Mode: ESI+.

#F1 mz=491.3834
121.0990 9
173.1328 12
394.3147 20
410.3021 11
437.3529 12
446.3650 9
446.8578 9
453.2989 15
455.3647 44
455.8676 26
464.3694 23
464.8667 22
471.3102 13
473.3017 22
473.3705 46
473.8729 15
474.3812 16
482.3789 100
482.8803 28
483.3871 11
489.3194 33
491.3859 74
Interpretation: Precursor loses H2O to 473.3705, HCN to 464.3694, 3 H2O to 437.3529. By mass alone: 173.1328 C13H17+. tR 4.8 min.

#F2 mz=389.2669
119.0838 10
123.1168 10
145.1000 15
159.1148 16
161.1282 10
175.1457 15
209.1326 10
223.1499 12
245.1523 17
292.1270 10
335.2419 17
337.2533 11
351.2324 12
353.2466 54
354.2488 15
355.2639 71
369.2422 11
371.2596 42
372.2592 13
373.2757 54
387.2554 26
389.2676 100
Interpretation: Ion formula probably C24H37O4+. This scan alone may not settle the call. tR 4.6 min.

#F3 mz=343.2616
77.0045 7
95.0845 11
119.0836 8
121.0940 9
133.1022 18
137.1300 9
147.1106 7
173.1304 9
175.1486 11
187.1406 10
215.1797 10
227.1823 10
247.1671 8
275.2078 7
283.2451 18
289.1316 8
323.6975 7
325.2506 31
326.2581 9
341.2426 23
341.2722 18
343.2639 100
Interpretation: The ion is C23H35O2+. tR 4.8 min.

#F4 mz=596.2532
135.0788 12 [C9H11O+]
208.0612 29
211.1462 15 [C16H19+]
227.1441 14 [C13H23OS+]
337.2537 22 [C21H37OS+]
395.2242 12
455.3087 16
462.2625 100
463.2642 30
464.2382 12 [C25H36O8+•]
464.2631 16
480.2804 86
481.2814 27
482.2688 18
496.2775 14
498.2884 50 [C26H44NO6S+ loss of H2O4S]
516.3076 12
576.3120 12
593.3027 16
593.3515 19
594.2367 12
594.3146 14
Interpretation: Tentatively 3-Sulfocholyltaurine, CC(CCC(=O)NCCS(=O)(=O)O)C1CCC2C3C(O)CC4CC(OS(=O)(=O)O)CCC4(C)C3CC(O)C12C or a related isomer (C26H45NO10S2, [M+H]+). Estimated probability 0.51. tR 4.6 min.
Structure candidates for C26H45NO10S2 [M+H]+, most likely first: 3-Sulfocholyltaurine, CC(CCC(=O)NCCS(=O)(=O)O)C1CCC2C3C(O)CC4CC(OS(=O)(=O)O)CCC4(C)C3CC(O)C12C: 19% | CC(CCC(=O)NCCS(=O)(=O)O)C1CCC2C3C(OS(=O)(=O)O)CC4CC(O)CCC4(C)C3CC(O)C12C: 9% | other: 72%

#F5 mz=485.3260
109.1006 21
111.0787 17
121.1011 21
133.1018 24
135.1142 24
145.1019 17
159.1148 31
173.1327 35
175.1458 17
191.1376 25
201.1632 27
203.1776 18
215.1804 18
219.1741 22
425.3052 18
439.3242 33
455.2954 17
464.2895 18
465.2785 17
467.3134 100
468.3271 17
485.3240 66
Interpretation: The ion is C30H45O5+. tR 4.8 min.

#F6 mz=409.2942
119.0839 13 [C9H11+]
121.1001 9 [C9H13+]
131.0827 9
147.1136 9
149.1313 8 [C11H17+]
159.1134 16
161.1349 11
171.1149 14 [C13H15+]
201.1649 9
207.1464 11
337.2549 23
341.2461 9 [C23H33O2+ loss of CH8O3]
353.2485 19
355.2614 100 [C24H35O2+ loss of 3 H2O]
356.2644 23
371.2615 19
373.2726 48 [C24H37O3+ loss of 2 H2O]
374.2724 16
389.2655 11
390.2686 10
391.2340 8
391.2879 11
Interpretation: Ion formula probably C24H41O5+. Another ion of the same compound would help confirm this. Estimated probability 0.72. tR 4.7 min.

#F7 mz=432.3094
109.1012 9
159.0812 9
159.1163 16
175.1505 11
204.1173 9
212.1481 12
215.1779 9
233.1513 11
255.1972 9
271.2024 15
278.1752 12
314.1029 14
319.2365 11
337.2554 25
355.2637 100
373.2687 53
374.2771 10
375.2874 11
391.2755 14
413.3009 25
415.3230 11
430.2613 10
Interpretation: The ion is C26H42NO4+. tR 4.6 min.

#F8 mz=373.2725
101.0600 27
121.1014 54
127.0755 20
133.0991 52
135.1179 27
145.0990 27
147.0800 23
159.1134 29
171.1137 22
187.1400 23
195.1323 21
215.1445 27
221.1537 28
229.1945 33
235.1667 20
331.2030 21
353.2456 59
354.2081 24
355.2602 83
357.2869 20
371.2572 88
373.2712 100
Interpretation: The ion is C24H37O3+. tR 4.9 min.

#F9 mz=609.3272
147.1193 5
148.0344 5 [C3H6N3O4+]
148.0755 48 [C9H10NO+]
149.0766 6
150.0912 19 [C9H12NO+]
166.0848 100 [C9H12NO2+]
167.0890 6
168.1018 31 [C9H14NO2+]
169.1063 6
231.1468 8 [C14H19N2O+]
273.1604 18 [C16H21N2O2+]
274.1597 6 [C20H20N+]
275.1729 9 [C16H23N2O2+]
291.1689 59 [C16H23N2O3+]
292.1728 10
293.1844 56 [C16H25N2O3+]
294.1829 9 [C20H24NO+]
463.2361 5 [C31H31N2O2+]
464.2116 5
481.2166 4 [C28H33O7+]
607.3173 28
609.3284 76 [precursor]
Interpretation: Likely formula C33H44N4O7 ([M+H]+, ion C33H45N4O7+). Class: Tetrapyrroles and derivatives. Estimated probability 0.85. tR 4.6 min.
Structure candidates for C33H44N4O7 [M+H]+, most likely first: CCC1=C(C)C(Cc2[nH]c(Cc3[nH]c(CC4NC(=O)C(C)=C4CCO)c(C)c3CCC(=O)O)c(CCC(=O)O)c2C)NC1=O: 10% | other: 90%

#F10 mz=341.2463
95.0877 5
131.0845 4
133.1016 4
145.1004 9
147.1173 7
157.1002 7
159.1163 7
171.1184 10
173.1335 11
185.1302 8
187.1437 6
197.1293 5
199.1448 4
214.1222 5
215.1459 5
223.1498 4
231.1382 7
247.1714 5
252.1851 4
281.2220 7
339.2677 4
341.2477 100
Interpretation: The ion is C23H33O2+. tR 4.8 min.

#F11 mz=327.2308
105.0693 5 [C8H9+]
107.0843 6 [C8H11+]
119.0838 5
121.1005 4 [C9H13+]
131.0860 3 [C10H11+]
143.0877 4
145.1006 11 [C11H13+]
147.1163 6 [C11H15+]
149.1308 5 [C11H17+]
159.1155 10 [C12H15+]
171.1178 10
185.1315 5 [C14H17+]
199.1473 4 [C15H19+]
217.1223 4 [C14H17O2+]
219.1379 4 [C14H19O2+]
239.1784 7 [C18H23+ loss of C4H8O2]
245.1476 3
253.1939 27 [C19H25+ loss of C3H6O2]
254.1953 7
281.2303 4
309.2180 4 [C22H29O+ loss of H2O]
327.2310 100 [precursor]
Interpretation: Ion formula probably C22H31O2+. Estimated probability 0.83. tR 4.6 min.

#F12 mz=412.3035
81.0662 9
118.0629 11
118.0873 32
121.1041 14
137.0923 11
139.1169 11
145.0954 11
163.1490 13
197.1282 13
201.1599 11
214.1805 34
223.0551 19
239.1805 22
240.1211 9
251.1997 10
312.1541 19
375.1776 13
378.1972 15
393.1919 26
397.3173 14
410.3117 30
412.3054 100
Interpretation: Ion formula probably C23H42NO5+. This scan alone may not settle the call. tR 4.9 min.

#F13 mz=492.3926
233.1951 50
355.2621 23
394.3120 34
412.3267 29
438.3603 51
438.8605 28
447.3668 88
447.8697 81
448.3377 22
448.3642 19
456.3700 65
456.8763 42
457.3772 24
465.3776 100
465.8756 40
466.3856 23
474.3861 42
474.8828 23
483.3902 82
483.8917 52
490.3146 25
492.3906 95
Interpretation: Precursor loses 2 H2O to 456.3700, 3 H2O to 438.3603. tR 4.6 min.

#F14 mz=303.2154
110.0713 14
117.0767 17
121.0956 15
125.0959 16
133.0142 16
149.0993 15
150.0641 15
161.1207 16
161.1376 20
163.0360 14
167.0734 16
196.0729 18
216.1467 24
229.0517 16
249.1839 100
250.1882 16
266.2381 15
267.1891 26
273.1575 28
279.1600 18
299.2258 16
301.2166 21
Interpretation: Ion formula probably C16H31O5+. This scan alone may not settle the call. Some main peaks are unassigned, so the spectrum may be mixed. tR 4.6 min.

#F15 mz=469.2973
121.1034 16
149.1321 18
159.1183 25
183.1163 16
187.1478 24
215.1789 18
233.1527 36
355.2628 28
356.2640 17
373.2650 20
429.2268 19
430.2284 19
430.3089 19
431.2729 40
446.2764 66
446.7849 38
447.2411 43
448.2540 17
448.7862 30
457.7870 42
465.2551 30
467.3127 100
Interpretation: By mass alone: 149.1321 C11H17+. tR 4.7 min.

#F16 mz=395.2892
87.0922 7 [C4H11N2+]
129.0677 5
133.1016 5 [C10H13+]
137.0555 5 [C3H9N2O4+]
145.1009 6 [C11H13+]
161.0972 4
161.1297 5
165.0951 4
180.1013 5 [C10H14NO2+]
185.0952 4 [C13H13O+]
217.1392 4
245.1894 15 [C17H25O+]
273.1825 6
330.2430 8 [C21H32NO2+ loss of CH7NO2]
359.2704 15
375.2792 4
377.2774 36 [C22H37N2O3+ loss of H2O]
378.2824 12
393.1946 4
393.2213 7
393.2845 8
395.2898 100 [precursor]
Interpretation: Ion formula probably C22H39N2O4+. Estimated probability 0.69. tR 4.6 min.

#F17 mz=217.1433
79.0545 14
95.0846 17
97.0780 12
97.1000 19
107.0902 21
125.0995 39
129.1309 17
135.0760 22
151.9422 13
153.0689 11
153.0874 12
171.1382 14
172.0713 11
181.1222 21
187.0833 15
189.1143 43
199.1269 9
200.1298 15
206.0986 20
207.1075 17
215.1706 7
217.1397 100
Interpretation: Precursor loses 2 H2O to 181.1222, CH2O2 to 171.1382. By mass alone: 171.1382 C10H19O2+, 97.1000 C7H13+, 95.0846 C7H11+. tR 4.6 min.

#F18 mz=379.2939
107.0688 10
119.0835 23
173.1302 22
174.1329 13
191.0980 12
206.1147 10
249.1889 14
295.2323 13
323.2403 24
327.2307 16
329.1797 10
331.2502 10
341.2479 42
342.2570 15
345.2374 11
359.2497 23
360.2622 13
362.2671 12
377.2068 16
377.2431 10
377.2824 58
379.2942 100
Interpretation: Ion formula probably C22H39N2O3+. This scan alone may not settle the call. Some main peaks are unassigned, so the spectrum may be mixed. tR 4.7 min.

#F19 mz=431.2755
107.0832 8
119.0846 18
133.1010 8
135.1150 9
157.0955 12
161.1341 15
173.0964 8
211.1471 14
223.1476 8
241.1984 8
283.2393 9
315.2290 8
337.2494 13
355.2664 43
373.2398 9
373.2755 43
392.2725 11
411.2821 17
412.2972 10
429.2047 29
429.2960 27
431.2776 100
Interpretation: Ion formula probably C24H40NaO5+. tR 4.7 min.

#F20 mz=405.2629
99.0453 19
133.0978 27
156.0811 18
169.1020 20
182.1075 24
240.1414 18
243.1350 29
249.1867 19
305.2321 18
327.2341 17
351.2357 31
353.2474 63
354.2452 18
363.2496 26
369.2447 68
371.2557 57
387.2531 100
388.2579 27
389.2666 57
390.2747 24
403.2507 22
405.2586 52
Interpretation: The ion is C24H37O5+. tR 4.6 min.

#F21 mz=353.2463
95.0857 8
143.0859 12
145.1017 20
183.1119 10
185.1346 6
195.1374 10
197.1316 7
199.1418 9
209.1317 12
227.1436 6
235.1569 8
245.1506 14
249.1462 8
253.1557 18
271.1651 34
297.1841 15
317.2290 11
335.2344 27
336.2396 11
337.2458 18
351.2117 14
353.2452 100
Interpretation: Ion formula probably C24H33O2+. tR 4.8 min.

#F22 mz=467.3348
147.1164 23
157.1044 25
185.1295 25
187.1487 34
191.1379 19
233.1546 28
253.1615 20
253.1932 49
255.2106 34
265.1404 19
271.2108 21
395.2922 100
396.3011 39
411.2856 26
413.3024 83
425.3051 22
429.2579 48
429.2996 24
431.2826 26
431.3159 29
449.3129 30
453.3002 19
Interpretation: The ion is C27H47O6+. tR 4.8 min.

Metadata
Source: Mus musculus
Instrument: Bruker impact HD (Q-TOF)
Preparation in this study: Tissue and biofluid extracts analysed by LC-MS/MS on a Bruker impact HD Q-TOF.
Sample metadata: treatment: saline (vehicle control); material: feces; time: embryonic day 17.5
Title: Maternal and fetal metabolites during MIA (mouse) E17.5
